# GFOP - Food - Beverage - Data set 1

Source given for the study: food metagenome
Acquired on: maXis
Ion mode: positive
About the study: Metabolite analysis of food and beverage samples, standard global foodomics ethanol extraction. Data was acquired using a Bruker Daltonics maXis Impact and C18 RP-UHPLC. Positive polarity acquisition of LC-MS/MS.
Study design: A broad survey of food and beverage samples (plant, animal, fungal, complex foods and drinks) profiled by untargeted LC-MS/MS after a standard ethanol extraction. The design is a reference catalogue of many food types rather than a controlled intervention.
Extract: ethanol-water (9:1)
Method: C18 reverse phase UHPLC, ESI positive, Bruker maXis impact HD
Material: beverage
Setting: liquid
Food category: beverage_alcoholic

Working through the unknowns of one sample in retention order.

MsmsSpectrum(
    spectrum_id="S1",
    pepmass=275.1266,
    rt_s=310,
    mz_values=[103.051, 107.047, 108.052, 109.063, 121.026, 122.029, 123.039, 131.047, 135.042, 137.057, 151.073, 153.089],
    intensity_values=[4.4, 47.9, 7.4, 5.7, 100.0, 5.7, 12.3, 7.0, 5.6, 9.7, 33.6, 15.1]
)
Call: Likely formula C16H18O4 ([M+H]+, ion C16H19O4+). Estimated probability 0.84.

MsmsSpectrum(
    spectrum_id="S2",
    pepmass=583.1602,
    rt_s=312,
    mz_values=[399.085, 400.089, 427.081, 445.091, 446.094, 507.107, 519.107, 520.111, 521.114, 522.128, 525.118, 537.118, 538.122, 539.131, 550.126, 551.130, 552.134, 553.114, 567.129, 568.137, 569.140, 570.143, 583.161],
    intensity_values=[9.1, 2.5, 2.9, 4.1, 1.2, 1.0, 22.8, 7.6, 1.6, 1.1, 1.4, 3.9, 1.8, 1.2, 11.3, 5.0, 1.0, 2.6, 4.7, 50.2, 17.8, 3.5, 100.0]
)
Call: Ranked ion formulas (unconfirmed): C26H31O15+ 0.18; C24H32NaO15+ 0.17.

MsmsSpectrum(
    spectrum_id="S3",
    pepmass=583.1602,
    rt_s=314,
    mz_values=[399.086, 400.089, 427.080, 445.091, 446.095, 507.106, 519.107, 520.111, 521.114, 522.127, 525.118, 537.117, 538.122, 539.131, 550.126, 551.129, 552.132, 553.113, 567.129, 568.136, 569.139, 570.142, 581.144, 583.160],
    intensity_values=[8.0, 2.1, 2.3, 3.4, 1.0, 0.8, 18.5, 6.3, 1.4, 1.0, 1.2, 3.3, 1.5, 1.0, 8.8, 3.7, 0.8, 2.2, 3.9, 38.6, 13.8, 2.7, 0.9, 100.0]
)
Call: Ranked ion formulas (unconfirmed): C26H31O15+ 0.27.

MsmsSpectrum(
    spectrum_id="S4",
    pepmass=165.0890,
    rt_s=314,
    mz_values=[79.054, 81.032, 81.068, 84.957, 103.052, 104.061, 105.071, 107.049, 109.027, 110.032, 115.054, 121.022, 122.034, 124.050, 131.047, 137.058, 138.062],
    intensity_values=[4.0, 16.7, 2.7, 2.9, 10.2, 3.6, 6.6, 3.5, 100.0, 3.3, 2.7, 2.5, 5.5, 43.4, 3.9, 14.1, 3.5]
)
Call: The ion is C10H13O2+. Likely class: Phenols. Estimated probability 1.00.

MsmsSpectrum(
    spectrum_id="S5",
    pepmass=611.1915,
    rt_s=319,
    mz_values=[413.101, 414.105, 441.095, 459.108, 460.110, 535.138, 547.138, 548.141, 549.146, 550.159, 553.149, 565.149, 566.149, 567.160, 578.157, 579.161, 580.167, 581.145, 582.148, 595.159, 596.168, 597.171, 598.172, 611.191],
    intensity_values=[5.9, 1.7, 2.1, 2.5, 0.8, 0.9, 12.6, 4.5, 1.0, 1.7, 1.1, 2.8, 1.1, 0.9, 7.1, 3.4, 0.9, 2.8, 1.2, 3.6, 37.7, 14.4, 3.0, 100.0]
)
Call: [M+H]+ of C28H34O15; a weak lead is Neohesperidin, COc1ccc(C2CC(=O)c3c(O)cc(OC4OC(CO)C(O)C(O)C4OC4OC(C)C(O)C(O)C4O)cc3O2)cc1O or something close to it. A better scan would help confirm this. Estimated probability 0.66.
Possible structures for C28H34O15 [M+H]+ (probability): Hesperidin, COc1ccc(C2CC(=O)c3c(O)cc(OC4OC(COC5OC(C)C(O)C(O)C5O)C(O)C(O)C4O)cc3O2)cc1O, p=0.30; Neohesperidin, COc1ccc(C2CC(=O)c3c(O)cc(OC4OC(CO)C(O)C(O)C4OC4OC(C)C(O)C(O)C4O)cc3O2)cc1O, p=0.09; none of these, p=0.61

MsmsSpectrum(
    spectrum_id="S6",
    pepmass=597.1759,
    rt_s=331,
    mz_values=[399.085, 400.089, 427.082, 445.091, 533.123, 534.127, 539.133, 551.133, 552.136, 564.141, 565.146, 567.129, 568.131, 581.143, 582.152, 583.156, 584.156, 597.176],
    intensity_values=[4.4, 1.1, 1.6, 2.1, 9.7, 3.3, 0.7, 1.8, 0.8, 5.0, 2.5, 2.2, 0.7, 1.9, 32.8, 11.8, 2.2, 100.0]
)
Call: Ranked ion formulas (unconfirmed): C27H33O15+ 0.16; C25H34NaO15+ 0.12.

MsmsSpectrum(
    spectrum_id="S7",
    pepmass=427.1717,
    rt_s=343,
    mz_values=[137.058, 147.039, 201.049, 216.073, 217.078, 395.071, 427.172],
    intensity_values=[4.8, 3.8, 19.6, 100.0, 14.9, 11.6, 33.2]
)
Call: Likely formula C22H28O7 ([M+Na]+, ion C22H28NaO7+). Estimated probability 0.84.
Possible structures for C22H28O7 [M+Na]+ (probability): C=CCc1cc(OC)c(OC(C)C(O)c2cc(OC)c(O)c(OC)c2)c(OC)c1, p=0.17; C=CCc1cc(OC)c(OC(C)C(O)c2cc(O)c(OC)c(OC)c2)c(OC)c1, p=0.12; none of these, p=0.71

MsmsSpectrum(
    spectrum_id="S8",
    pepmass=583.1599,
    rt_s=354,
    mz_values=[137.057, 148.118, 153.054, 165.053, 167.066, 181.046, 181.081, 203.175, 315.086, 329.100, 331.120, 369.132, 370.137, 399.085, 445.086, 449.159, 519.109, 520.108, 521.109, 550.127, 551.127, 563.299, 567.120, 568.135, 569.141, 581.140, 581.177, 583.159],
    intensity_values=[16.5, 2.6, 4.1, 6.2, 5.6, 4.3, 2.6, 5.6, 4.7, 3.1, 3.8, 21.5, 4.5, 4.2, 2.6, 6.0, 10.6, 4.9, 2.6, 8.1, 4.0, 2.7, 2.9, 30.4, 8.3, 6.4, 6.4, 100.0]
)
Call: Precursor loses CH4O to 551.127. Ranked ion formulas (unconfirmed): C24H32NaO15+ 0.10.

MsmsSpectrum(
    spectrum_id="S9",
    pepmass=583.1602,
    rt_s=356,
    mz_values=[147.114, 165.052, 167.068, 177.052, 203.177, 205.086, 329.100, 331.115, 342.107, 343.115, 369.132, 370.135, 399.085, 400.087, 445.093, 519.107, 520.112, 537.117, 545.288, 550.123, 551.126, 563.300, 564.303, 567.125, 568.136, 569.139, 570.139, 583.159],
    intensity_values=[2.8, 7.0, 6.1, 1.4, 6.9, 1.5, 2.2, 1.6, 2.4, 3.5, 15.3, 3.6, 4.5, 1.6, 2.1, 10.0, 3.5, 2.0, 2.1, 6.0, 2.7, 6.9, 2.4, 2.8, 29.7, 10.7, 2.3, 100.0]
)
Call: Ranked ion formulas (unconfirmed): C26H31O15+ 0.17.

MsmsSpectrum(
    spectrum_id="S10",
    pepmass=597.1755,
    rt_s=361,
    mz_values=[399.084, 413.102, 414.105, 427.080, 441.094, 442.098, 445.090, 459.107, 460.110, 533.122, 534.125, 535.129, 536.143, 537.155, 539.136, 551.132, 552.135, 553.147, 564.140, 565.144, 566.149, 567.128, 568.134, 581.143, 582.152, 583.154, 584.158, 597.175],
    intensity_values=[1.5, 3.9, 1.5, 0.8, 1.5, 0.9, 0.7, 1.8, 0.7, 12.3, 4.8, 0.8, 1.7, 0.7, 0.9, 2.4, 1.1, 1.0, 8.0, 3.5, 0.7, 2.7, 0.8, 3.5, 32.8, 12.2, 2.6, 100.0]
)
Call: Ranked ion formulas (unconfirmed): C25H34NaO15+ 0.18.

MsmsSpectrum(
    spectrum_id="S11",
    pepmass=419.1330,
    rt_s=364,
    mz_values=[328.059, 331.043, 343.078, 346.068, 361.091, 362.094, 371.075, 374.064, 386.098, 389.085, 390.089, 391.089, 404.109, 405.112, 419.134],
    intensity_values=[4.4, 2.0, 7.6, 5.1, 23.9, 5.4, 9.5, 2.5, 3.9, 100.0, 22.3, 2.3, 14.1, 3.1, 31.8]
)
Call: [M+H]+ of C21H22O9; a weak lead is 7-Hydroxy-3,3',4',5,6,8-hexamethoxyflavone, COc1ccc(-c2oc3c(OC)c(O)c(OC)c(OC)c3c(=O)c2OC)cc1OC or something close to it. Likely class: Flavonoids. Estimated probability 0.53.
Possible structures for C21H22O9 [M+H]+ (probability): COc1ccc(-c2oc3c(OC)c(OC)c(OC)c(O)c3c(=O)c2OC)cc1OC, p=0.30; Natsudaidain, COc1ccc(-c2oc3c(OC)c(OC)c(OC)c(OC)c3c(=O)c2O)cc1OC, p=0.07; 7-Hydroxy-3,3',4',5,6,8-hexamethoxyflavone, COc1ccc(-c2oc3c(OC)c(O)c(OC)c(OC)c3c(=O)c2OC)cc1OC, p=0.05; Gardenin A, COc1cc(-c2cc(=O)c3c(O)c(OC)c(OC)c(OC)c3o2)cc(OC)c1OC, p=0.03; none of these, p=0.55

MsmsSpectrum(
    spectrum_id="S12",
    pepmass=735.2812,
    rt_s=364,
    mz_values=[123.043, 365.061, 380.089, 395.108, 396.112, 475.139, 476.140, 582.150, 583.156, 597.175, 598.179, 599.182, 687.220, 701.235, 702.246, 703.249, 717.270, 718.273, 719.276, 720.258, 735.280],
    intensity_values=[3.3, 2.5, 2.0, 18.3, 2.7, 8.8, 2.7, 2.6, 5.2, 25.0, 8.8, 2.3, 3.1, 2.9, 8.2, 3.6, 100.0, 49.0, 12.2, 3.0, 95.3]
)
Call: Precursor loses H2O to 717.270. Ranked ion formulas (unconfirmed): C36H47O16+ 0.84. If right, neutral C36H46O16, [M+H]+.

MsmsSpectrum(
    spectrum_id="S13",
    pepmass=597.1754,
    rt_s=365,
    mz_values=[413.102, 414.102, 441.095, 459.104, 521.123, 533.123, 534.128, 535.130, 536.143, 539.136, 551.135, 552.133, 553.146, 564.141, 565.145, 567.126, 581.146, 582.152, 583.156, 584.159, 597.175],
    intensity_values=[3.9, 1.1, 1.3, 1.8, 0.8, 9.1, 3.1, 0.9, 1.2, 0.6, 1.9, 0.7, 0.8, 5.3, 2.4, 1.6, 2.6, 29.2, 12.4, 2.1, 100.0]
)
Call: Ranked ion formulas (unconfirmed): C27H33O15+ 0.18.

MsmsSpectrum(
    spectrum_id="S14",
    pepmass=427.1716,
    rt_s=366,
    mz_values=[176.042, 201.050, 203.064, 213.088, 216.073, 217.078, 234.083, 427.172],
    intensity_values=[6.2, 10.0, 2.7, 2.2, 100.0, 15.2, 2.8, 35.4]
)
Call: Likely formula C22H28O7 ([M+Na]+, ion C22H28NaO7+). Estimated probability 0.85.
Possible structures for C22H28O7 [M+Na]+ (probability): C=CCc1cc(OC)c(OC(C)C(O)c2cc(OC)c(O)c(OC)c2)c(OC)c1, p=0.17; C=CCc1cc(OC)c(OC(C)C(O)c2cc(O)c(OC)c(OC)c2)c(OC)c1, p=0.12; none of these, p=0.71

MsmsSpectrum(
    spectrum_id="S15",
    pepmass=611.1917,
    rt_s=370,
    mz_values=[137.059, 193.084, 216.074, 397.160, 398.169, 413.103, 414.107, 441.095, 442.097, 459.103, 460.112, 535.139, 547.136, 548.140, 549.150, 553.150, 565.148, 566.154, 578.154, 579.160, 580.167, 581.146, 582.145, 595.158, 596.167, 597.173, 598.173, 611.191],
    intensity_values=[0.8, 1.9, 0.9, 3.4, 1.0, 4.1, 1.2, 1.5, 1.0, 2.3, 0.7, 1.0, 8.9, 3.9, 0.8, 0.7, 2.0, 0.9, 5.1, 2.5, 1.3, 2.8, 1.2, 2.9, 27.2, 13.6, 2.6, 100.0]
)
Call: Ranked ion formulas (unconfirmed): C26H36NaO15+ 0.20.

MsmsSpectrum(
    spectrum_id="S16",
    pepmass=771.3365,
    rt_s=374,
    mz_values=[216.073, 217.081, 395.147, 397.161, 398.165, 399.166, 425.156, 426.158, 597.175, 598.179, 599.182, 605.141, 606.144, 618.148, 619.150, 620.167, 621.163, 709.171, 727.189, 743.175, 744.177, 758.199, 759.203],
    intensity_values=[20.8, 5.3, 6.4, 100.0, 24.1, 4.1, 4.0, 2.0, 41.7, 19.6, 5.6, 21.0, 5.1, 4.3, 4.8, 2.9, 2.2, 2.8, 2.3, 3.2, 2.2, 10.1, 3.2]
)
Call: The ion is C42H52NaO12+. A better scan would help confirm this. Estimated probability 0.91.

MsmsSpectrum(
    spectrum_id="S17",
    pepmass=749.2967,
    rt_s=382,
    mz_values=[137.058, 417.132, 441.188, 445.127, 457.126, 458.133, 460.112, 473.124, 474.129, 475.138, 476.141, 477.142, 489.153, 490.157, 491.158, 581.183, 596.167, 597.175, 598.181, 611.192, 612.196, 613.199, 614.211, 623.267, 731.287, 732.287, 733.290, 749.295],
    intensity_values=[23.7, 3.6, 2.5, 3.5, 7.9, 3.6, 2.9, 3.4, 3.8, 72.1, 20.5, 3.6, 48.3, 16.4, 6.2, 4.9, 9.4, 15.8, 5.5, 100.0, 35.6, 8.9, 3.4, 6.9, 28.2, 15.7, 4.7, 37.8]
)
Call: Ranked ion formulas (unconfirmed): C35H50NaO16+ 0.66. If right, neutral C35H50O16, [M+Na]+.

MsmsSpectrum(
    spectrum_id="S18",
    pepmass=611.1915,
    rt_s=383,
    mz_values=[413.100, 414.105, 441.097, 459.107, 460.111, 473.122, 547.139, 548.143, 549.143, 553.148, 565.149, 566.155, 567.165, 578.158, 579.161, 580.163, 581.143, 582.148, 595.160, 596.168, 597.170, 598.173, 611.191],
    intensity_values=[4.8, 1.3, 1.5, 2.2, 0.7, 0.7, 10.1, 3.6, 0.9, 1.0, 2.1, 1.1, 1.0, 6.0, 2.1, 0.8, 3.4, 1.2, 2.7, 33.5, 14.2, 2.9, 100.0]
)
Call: Ranked ion formulas (unconfirmed): C28H35O15+ 0.21.

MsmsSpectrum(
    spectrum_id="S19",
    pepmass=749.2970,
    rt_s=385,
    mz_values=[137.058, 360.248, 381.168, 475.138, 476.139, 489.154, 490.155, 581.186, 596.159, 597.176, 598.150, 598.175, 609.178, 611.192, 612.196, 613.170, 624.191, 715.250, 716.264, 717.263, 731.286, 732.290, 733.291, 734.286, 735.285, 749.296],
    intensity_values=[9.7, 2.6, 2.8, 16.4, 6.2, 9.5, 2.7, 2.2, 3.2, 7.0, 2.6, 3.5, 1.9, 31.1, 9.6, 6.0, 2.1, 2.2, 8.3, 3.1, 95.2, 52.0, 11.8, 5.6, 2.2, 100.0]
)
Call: Ranked ion formulas (unconfirmed): C36H44F3N4O10+ 0.85; C36H46N4NaO12+ 0.14. If right, neutral C36H43F3N4O10, [M+H]+.
